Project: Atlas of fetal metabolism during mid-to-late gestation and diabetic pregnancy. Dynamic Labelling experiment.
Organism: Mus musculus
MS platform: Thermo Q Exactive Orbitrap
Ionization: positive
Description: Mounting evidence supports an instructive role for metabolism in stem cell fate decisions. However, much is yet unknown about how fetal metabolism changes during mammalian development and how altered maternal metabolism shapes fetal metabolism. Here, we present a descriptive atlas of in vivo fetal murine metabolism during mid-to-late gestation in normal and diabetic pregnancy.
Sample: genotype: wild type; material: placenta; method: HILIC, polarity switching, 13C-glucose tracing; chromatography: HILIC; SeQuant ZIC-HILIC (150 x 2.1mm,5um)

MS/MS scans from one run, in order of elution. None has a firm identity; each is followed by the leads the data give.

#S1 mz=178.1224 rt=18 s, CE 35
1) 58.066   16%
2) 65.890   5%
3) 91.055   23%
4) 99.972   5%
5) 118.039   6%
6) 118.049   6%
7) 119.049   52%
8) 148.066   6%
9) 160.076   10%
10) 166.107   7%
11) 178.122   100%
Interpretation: Neutral losses: C3H9N to 119.049. Likely formula C11H15NO ([M+H]+, ion C11H16NO+). A better scan would help confirm this.

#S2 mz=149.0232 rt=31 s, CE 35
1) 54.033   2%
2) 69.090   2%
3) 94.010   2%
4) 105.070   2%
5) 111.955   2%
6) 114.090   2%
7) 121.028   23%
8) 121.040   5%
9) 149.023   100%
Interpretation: Neutral losses: CO to 121.028. Ion formula probably C8H5O3+.

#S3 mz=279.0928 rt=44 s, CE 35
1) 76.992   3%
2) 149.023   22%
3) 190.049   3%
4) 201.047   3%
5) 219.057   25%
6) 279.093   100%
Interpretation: Neutral losses: C6H6 to 201.047. Ion formula probably C18H16OP+. The call may need more than this one scan.

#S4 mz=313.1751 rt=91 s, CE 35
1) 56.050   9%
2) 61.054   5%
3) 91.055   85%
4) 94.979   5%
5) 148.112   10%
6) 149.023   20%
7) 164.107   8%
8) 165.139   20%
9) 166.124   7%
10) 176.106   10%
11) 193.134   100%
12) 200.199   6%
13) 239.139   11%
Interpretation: Fragments with one fitting formula: 165.139 C10H17N2+, 148.112 C10H14N+, 91.055 C7H7+. Commonly read as 91.055 (benzyl or tropylium), though other structures fit. Formula candidates: C15H25N2O5+, score 0.87. The first would be C15H24N2O5 as [M+H]+.

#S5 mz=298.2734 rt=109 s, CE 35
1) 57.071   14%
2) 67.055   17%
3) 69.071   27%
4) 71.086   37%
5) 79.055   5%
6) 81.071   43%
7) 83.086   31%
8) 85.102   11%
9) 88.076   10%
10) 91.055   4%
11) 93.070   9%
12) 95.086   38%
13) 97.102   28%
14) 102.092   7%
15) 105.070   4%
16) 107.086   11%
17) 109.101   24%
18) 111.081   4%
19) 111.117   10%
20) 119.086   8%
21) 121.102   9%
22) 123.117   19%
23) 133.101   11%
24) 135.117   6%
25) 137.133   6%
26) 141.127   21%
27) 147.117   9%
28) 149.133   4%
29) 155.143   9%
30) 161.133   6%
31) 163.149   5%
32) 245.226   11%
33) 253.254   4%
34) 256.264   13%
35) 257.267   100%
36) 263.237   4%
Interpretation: Neutral losses: C2H2O to 256.264. Peaks explained: 95.086 C7H11+, 81.071 C6H9+, 71.086 C5H11+. Ion formula probably C18H36NO2+.

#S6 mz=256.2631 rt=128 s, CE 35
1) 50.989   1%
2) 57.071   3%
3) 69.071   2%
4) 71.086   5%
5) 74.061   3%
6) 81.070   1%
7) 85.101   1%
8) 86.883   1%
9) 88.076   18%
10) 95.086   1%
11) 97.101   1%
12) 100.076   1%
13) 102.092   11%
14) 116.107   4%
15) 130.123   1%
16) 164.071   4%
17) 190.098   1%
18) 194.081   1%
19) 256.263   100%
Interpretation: [M+H]+ of C16H33NO; probably Palmitamide, CCCCCCCCCCCCCCCC(N)=O or a near isomer. Class: Fatty Acyls.
Chance of each structure for C16H33NO [M+H]+: Palmitamide, CCCCCCCCCCCCCCCC(N)=O (0.86); none of these (0.14)

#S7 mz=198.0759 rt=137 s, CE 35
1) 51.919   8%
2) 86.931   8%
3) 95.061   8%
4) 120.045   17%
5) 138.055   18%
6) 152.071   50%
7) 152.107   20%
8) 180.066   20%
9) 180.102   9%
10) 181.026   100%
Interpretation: Neutral losses: CH2O2 to 152.071. Composition C9H12NO4+; not identified further. Much of the strong signal is not assigned to this ion. The spectrum may be mixed.

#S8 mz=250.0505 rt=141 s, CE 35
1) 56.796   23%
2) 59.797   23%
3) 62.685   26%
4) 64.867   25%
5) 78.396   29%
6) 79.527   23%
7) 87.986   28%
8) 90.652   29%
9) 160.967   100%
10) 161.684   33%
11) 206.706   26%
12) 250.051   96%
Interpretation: Composition C7H17KNO4S+; not identified further. This ion alone may not settle the call. Much of the strong signal is not assigned to this ion.

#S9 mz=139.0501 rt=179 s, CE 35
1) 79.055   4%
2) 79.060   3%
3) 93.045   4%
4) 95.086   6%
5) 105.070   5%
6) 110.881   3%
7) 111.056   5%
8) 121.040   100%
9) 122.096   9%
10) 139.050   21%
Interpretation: Neutral losses: H2O to 121.040. [M+H]+ of C6H6N2O2; best candidate, uncertain: Urocanic acid, O=C(O)C=Cc1cnc[nH]1.
Chance of each structure for C6H6N2O2 [M+H]+: Urocanic acid, O=C(O)C=Cc1cnc[nH]1 (0.55); none of these (0.45)

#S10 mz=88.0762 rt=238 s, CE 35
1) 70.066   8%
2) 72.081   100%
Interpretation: Composition C4H10NO+; not identified further.

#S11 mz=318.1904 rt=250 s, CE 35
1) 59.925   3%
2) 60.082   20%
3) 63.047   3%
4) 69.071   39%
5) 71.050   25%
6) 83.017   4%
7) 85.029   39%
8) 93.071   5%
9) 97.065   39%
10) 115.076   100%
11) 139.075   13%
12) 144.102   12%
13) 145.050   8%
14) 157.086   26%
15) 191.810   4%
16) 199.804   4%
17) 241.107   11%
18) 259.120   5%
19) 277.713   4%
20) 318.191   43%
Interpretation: Peaks explained: 115.076 C6H11O2+, 97.065 C6H9O+. Probably CAR 8:1;O2, C15H27NO6, as [M+H]+.

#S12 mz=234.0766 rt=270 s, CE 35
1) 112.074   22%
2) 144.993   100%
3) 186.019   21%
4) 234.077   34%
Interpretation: [M+Na]+ of C7H17NO4S; best candidate, uncertain: C[N+](C)(CCO)CCCS(=O)(=O)[O-].
Chance of each structure for C7H17NO4S [M+Na]+: C[N+](C)(CCO)CCCS(=O)(=O)[O-] (0.53); none of these (0.47)

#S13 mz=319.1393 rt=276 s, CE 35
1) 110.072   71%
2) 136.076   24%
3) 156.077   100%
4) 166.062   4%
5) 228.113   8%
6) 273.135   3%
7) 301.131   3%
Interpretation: Fragment formulas: 228.113 C13H14N3O+, 166.062 C7H8N3O2+, 156.077 C6H10N3O2+, 136.076 C8H10NO+, 110.072 C5H8N3+. Tentatively YH dipeptide, NC(Cc1ccc(O)cc1)C(=O)NC(Cc1cnc[nH]1)C(=O)O or a related isomer (C15H18N4O4, [M+H]+).
Chance of each structure for C15H18N4O4 [M+H]+: YH dipeptide, NC(Cc1ccc(O)cc1)C(=O)NC(Cc1cnc[nH]1)C(=O)O (0.45); none of these (0.55)

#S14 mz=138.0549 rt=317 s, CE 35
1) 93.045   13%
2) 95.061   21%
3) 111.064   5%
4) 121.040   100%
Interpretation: Ion formula probably C7H8NO2+. A better scan would help confirm this. Much of the strong signal is not assigned to this ion.

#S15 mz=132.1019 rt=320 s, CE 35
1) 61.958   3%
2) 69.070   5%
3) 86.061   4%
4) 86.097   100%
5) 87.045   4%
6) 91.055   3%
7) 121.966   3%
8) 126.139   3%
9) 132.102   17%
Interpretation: Neutral losses: CH2O2 to 86.097. Tentatively Isoleucine, CCC(C)C(N)C(=O)O or a related isomer (C6H13NO2, [M+H]+).
Chance of each structure for C6H13NO2 [M+H]+: Isoleucine, CCC(C)C(N)C(=O)O (0.52); Leucine, CC(C)CC(N)C(=O)O (0.09); Norleucine, CCCCC(N)C(=O)O (0.03); none of these (0.36)
